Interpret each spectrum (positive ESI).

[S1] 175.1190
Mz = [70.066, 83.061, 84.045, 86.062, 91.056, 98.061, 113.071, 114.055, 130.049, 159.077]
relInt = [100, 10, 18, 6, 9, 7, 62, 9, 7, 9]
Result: Tentatively Arginine, NC(N)=NCCCC(N)C(=O)O (C6H14N4O2, [M+H]+). Likely class: Carboxylic acids and derivatives. This scan alone may not settle the call. Retention 0.2 min.
Chance of each structure for C6H14N4O2 [M+H]+: Arginine, NC(N)=NCCCC(N)C(=O)O 0.62 | 2-amino-5-(hydrazinylmethylideneamino)pentanoic acid, NNC=NCCCC(N)C(=O)O 0.03 | other 0.35
Annotated peaks: 114.055: C5H8NO2+ | 113.071: C5H9N2O+ | 98.061: C5H8NO+ | 84.045: C4H6NO+ | 83.061: C4H7N2+ | 70.066: C4H8N+

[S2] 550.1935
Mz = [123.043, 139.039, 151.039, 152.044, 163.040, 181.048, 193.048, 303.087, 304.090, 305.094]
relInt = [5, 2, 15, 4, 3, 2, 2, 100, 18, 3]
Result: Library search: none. Formula candidates: C26H32NO12+ (94% of fragment height). If C26H32NO12+: fragment formulas: 303.087 C16H15O6+, 151.039 C8H7O3+, 123.043 C7H7O2+. Retention 3.0 min.

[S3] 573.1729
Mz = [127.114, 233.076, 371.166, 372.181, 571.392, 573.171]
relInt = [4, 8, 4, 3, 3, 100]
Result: Ion formula probably C30H30NaO10+. This scan alone may not settle the call. Retention 7.3 min.

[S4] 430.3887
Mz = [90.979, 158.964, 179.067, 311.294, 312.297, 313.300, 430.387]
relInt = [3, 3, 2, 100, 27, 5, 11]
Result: [M]+ of C25H52NO4; a weak lead is bis(2-hydroxyethyl)-methyl-(2-octadecanoyloxyethyl)azanium, CCCCCCCCCCCCCCCCCC(=O)OCC[N+](C)(CCO)CCO or something close to it. Retention 8.1 min.
Chance of each structure: bis(2-hydroxyethyl)-methyl-(2-octadecanoyloxyethyl)azanium, CCCCCCCCCCCCCCCCCC(=O)OCC[N+](C)(CCO)CCO as [M]+ 0.62 | 2-(2-prop-2-enoxyethoxy)ethyl octadecanoate, C=CCOCCOCCOC(=O)CCCCCCCCCCCCCCCCC as [M+NH4]+ 0.04 | 2-[2-[2-(methylamino)ethoxy]ethoxy]ethyl octadecanoate, CCCCCCCCCCCCCCCCCC(=O)OCCOCCOCCNC as [M+H]+ 0.03 | other 0.31
Annotated peaks: 430.387: precursor | 311.294: C20H39O2+

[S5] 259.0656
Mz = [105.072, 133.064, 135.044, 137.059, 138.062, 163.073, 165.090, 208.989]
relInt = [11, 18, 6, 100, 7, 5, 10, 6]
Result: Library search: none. Formula candidates: C12H11N4OS+ (65% of fragment height). Retention 3.2 min.

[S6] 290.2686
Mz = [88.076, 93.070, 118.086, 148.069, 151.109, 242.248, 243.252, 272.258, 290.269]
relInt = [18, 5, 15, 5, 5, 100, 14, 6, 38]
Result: Likely formula C16H35NO3 ([M+H]+, ion C16H36NO3+). Likely class: Organonitrogen compounds. Retention 5.9 min.
Chance of each structure for C16H35NO3 [M+H]+: N,N-bis(2-hydroxyethyl)dodecan-1-amine oxide, CCCCCCCCCCCC[N+]([O-])(CCO)CCO 0.46 | other 0.54
Annotated peaks: 290.269: precursor | 272.258: C16H34NO2+ | 242.248: C15H32NO+ | 118.086: C5H12NO2+ | 93.070: C7H9+ | 88.076: C4H10NO+

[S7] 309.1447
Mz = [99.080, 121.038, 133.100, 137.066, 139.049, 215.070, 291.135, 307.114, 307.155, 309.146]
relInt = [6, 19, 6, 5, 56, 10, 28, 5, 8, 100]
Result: Likely formula C15H20N2O5 ([M+H]+, ion C15H21N2O5+). Retention 4.0 min.
Annotated peaks: 309.146: precursor | 291.135: C15H19N2O4+ | 215.070: C13H11O3+ | 139.049: C6H7N2O2+ | 133.100: C10H13+ | 99.080: C6H11O+

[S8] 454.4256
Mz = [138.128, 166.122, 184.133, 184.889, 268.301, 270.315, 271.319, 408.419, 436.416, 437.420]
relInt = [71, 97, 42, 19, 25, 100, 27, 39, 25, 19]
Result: [M+H]+ of C28H55NO3; a weak lead is 10-(octadecylamino)-10-oxodecanoic acid, CCCCCCCCCCCCCCCCCCNC(=O)CCCCCCCCC(=O)O or something close to it. Likely class: Fatty Acyls. Retention 9.8 min.
Chance of each structure for C28H55NO3 [M+H]+: 10-(octadecylamino)-10-oxodecanoic acid, CCCCCCCCCCCCCCCCCCNC(=O)CCCCCCCCC(=O)O 0.69 | other 0.31
Annotated peaks: 436.416: C28H54NO2+ | 408.419: C27H54NO+ | 270.315: C18H40N+ | 268.301: C18H38N+ | 184.133: C10H18NO2+ | 166.122: C10H16NO+ | 138.128: C9H16N+

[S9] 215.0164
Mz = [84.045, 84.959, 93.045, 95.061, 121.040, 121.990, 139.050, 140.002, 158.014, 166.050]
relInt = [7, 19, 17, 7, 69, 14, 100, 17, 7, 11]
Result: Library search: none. No confident formula. Retention 0.3 min.

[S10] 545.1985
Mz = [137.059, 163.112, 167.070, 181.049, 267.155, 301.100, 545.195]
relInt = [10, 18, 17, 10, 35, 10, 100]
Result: Ion formula probably C26H34NaO11+. This scan alone may not settle the call. Retention 4.0 min.
Annotated peaks: 545.195: precursor | 267.155: C13H24NaO4+ | 167.070: C9H11O3+ | 163.112: C11H15O+ | 137.059: C8H9O2+

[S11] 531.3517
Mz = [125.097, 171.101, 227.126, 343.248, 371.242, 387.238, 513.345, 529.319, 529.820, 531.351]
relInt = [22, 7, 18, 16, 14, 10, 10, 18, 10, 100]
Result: Ion formula probably C28H51O9+. Retention 7.5 min.
Annotated peaks: 531.351: precursor | 513.345: C28H49O8+ | 387.238: C20H35O7+ | 371.242: C20H35O6+ | 343.248: C19H35O5+ | 171.101: C9H15O3+ | 125.097: C8H13O+

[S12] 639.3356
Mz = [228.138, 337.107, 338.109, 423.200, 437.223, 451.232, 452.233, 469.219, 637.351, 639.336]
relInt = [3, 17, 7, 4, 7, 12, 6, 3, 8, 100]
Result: Ion formula probably C31H52NaO12+. Retention 6.6 min.

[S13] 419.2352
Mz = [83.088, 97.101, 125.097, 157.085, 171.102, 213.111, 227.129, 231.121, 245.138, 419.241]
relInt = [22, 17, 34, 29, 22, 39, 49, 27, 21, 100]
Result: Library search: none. No confident formula. Small ions: 125.097 C8H13O+, 97.101 C7H13+. Retention 5.2 min.

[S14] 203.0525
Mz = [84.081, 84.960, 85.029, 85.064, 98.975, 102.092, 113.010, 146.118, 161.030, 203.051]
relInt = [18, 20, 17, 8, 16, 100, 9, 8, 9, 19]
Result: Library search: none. No confident formula. Retention 0.3 min.

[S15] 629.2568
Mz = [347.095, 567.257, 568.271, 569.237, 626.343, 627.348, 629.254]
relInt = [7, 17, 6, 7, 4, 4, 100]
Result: Ion formula probably C31H42NaO12+. Retention 4.9 min.
Annotated peaks: 629.254: precursor | 569.237: C29H38NaO10+ | 567.257: C30H40NaO9+ | 347.095: C12H20NaO10+

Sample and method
Source: Homo sapiens
Mass spectrometer: maXis
Preparation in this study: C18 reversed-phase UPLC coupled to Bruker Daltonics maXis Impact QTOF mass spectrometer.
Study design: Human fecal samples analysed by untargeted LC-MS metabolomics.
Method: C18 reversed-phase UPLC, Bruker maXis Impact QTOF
Material: feces
Data set: ONR - Human- QTOF
